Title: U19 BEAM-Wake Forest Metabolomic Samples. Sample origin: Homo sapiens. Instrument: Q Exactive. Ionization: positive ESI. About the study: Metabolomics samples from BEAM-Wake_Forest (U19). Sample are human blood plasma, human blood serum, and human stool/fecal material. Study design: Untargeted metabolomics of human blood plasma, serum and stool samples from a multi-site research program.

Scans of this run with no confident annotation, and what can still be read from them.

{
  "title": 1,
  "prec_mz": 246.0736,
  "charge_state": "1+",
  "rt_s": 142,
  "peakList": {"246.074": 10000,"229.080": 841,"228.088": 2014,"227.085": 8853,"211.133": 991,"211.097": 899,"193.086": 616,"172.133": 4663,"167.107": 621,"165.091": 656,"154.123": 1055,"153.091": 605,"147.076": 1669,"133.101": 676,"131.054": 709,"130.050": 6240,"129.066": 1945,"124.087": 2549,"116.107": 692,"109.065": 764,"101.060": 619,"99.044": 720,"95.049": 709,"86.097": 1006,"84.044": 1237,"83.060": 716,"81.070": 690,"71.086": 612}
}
Ion formula C11H13NNaO4+; adduct and structure open. This ion alone may not settle the call.

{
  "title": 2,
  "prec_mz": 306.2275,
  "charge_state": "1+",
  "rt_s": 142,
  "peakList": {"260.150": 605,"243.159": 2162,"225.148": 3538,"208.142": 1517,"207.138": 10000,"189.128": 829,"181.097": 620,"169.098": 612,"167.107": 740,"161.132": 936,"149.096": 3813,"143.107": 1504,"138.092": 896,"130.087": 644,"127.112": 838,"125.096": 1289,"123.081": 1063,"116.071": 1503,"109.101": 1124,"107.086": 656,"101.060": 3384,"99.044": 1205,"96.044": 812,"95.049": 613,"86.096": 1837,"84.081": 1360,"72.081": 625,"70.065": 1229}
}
Fragments: 225.148 C13H21O3+, 207.138 C13H19O2+, 149.096 C10H13O+, 101.060 C5H9O2+. Likely formula C15H28O5 ([M+NH4]+, ion C15H32NO5+). Confidence 0.77.

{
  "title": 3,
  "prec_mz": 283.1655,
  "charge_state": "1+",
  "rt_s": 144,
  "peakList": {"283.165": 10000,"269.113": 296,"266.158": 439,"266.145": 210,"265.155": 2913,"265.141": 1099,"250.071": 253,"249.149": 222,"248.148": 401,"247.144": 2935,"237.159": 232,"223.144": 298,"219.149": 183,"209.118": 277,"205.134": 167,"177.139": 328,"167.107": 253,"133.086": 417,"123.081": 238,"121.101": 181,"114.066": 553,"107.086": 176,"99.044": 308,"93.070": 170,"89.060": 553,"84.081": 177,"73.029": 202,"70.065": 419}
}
Mass differences fit H2O to 265.155, 2 H2O to 247.144, C2H4O2 to 223.144. Ion formula probably C14H23N2O4+. Confidence 0.63.
